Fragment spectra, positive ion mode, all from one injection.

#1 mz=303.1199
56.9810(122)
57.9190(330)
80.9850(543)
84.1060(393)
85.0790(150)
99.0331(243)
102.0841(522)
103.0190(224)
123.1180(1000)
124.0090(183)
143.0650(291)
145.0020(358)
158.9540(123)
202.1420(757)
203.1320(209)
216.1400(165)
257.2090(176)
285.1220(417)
Tentative composition C15H20NaO5+. This ion alone may not settle the call. Some main peaks are unassigned, so the spectrum may be mixed. tR 10.0 min.

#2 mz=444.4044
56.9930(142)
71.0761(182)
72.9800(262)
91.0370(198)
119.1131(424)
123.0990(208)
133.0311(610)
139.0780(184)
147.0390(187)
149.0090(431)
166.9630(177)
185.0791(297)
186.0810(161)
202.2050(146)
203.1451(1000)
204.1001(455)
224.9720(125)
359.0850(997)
Tentative composition C26H54NO4+. This scan alone may not settle the call. Some main peaks are unassigned, so the spectrum may be mixed. tR 10.0 min.

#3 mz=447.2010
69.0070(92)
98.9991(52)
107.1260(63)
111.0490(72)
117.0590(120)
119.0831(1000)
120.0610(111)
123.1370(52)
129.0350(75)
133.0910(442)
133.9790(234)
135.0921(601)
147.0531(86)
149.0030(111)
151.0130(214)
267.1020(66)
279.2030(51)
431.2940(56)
Composition C24H31O8+; not identified further. This scan alone may not settle the call. Some main peaks are unassigned, so the spectrum may be mixed. tR 10.0 min.

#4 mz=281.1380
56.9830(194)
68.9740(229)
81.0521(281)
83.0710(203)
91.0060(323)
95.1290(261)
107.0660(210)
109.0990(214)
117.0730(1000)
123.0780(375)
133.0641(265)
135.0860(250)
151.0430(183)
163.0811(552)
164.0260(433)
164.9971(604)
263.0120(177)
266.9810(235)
Tentative composition C15H21O5+. This scan alone may not settle the call. tR 10.0 min.

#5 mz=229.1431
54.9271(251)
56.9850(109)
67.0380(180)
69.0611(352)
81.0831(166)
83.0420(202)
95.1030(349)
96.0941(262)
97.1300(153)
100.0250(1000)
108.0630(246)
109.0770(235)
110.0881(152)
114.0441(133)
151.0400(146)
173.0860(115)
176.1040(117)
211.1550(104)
No annotation. tR 10.0 min.

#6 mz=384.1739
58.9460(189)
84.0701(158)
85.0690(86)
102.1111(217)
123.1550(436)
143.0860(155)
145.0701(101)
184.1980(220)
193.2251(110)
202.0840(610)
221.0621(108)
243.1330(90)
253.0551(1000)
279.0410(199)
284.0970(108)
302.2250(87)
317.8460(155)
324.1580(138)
Tentative composition C21H26N3O2S+. Some main peaks are unassigned, so the spectrum may be mixed. tR 10.0 min.

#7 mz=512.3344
68.9560(49)
86.0051(45)
97.0340(57)
99.0551(46)
100.9860(117) C3HO4+
102.0411(40)
104.0760(885)
111.1390(49)
113.0581(33)
130.9840(35)
133.0500(32)
184.0600(1000) C8H10NO4+
202.0830(65) C5H17NO5P+
282.9450(38)
311.0520(39)
459.4810(32)
494.3470(230)
494.7370(39)
A weak lead: LPC 16:0;O, C24H50NO8P, [M+H]+. This scan alone may not settle the call. tR 10.0 min.

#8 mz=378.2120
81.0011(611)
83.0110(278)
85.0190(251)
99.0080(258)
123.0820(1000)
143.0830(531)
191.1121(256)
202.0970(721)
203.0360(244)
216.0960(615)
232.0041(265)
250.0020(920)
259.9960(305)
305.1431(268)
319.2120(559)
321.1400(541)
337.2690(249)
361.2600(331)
No annotation. tR 10.0 min.

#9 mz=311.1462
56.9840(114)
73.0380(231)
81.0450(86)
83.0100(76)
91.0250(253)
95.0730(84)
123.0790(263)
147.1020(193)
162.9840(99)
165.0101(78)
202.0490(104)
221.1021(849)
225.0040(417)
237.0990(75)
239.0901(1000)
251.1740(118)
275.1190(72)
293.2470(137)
Not annotated. tR 10.0 min.

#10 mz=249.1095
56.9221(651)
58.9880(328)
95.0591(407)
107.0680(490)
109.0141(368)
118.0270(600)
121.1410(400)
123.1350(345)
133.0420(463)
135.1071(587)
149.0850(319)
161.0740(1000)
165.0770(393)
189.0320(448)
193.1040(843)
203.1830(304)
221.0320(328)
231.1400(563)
Composition C12H18NaO4+; not identified further. This ion alone may not settle the call. Some main peaks are unassigned, so the spectrum may be mixed. tR 10.0 min.

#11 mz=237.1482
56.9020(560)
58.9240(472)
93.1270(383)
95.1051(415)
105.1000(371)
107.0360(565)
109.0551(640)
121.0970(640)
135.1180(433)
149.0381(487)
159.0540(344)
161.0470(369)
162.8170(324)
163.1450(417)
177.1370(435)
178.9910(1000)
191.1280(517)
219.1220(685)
No annotation. tR 10.0 min.

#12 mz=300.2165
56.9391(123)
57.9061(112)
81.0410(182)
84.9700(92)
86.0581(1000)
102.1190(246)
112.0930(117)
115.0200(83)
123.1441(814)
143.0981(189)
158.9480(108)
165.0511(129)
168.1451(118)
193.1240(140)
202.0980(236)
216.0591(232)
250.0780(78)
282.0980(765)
Tentative composition C16H30NO4+. This scan alone may not settle the call. Some main peaks are unassigned, so the spectrum may be mixed. tR 10.0 min.

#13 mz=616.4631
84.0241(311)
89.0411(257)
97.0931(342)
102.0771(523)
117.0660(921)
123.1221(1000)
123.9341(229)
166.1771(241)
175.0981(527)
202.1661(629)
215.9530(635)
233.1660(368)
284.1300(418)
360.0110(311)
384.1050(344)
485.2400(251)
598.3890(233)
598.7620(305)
Not annotated. tR 10.0 min.

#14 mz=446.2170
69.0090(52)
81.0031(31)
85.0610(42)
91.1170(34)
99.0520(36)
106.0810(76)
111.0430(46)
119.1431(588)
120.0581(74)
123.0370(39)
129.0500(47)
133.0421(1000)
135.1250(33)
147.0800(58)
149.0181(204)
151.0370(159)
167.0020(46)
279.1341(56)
Tentative composition C24H32NO7+. This scan alone may not settle the call. Some main peaks are unassigned, so the spectrum may be mixed. tR 10.0 min.

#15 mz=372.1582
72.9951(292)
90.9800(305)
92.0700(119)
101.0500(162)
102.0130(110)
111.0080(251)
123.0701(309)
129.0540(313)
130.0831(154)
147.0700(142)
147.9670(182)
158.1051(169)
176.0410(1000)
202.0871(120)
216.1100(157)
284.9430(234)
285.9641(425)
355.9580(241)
Composition C19H23ClN5O+; not identified further. This scan alone may not settle the call. Some main peaks are unassigned, so the spectrum may be mixed. tR 10.0 min.

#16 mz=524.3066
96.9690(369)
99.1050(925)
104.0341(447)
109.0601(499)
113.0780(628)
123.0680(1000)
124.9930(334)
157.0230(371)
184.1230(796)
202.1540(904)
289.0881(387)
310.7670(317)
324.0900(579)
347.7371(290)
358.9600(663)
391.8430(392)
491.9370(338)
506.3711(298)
No confident match or formula. tR 10.0 min.

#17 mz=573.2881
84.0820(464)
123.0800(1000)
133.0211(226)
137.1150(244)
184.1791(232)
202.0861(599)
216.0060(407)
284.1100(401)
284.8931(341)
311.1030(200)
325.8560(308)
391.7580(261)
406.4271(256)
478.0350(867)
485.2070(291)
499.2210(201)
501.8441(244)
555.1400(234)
No annotation. tR 10.0 min.

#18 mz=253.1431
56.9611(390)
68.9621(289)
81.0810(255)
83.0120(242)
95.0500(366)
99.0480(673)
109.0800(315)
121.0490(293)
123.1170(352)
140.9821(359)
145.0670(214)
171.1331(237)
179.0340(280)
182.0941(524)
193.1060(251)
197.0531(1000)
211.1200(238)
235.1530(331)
No confident match or formula. tR 10.0 min.

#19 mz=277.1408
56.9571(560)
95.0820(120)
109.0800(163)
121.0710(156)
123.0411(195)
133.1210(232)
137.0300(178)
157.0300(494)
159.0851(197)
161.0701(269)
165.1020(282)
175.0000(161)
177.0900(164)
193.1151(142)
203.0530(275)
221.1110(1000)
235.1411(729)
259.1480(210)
Tentative composition C14H22NaO4+. This ion alone may not settle the call. Some main peaks are unassigned, so the spectrum may be mixed. tR 10.0 min.

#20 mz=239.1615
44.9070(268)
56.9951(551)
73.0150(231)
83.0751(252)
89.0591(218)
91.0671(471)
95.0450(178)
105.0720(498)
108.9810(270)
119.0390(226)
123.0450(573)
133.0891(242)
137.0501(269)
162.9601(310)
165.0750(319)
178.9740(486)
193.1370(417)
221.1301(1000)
No confident match or formula. tR 10.0 min.

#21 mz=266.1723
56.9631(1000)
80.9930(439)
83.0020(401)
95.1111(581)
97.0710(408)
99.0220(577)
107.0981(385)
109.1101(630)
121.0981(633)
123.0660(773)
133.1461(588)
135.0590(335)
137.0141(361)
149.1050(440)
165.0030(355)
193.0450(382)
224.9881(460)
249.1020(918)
Not annotated. tR 10.0 min.

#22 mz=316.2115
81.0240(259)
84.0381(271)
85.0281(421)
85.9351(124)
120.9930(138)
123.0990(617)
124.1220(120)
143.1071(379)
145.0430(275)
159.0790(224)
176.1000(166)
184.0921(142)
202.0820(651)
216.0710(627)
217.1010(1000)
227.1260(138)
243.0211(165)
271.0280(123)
Composition C16H30NO5+; not identified further. This scan alone may not settle the call. Some main peaks are unassigned, so the spectrum may be mixed. tR 10.0 min.

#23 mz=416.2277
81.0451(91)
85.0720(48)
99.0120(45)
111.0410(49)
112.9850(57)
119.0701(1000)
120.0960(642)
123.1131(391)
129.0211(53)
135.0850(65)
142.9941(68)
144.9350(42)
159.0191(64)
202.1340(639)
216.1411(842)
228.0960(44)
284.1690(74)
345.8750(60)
No confident match or formula. tR 10.0 min.

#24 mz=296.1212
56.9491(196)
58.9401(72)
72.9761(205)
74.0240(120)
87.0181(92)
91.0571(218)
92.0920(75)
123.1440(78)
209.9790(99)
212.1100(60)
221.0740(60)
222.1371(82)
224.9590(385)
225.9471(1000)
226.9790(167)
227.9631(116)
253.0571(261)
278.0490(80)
No confident match or formula. tR 10.0 min.

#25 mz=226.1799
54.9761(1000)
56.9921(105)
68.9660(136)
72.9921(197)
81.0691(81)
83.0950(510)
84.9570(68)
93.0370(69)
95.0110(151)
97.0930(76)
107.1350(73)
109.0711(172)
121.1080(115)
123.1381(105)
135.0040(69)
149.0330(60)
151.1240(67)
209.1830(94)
Composition C13H24NO2+; not identified further. This scan alone may not settle the call. Some main peaks are unassigned, so the spectrum may be mixed. tR 10.0 min.

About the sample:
Organism: Homo sapiens
Mass spectrometer: Orbitrap Eclipse
Run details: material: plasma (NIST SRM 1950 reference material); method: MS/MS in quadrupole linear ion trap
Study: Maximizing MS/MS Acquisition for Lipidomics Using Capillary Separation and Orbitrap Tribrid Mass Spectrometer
